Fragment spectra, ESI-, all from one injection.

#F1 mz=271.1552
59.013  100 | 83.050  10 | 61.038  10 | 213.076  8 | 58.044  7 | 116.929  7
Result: Ion C14H23O5-, likely [M-H]- of C14H24O5; structure open.
Peak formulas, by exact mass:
- 59.013: C2H3O2-
- 83.050: C5H7O- (C9H16O4 lost)
- 213.076: C10H13O5- (C4H10 lost)

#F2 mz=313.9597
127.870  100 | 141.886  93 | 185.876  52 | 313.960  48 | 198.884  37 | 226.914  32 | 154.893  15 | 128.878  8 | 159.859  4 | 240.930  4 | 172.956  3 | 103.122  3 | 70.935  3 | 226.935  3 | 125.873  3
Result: Likely inorganic or metal-containing ion.

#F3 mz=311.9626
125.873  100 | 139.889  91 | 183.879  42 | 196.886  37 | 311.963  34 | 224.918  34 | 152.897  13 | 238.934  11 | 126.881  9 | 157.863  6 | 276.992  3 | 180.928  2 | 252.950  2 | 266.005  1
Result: Likely inorganic or metal-containing ion.
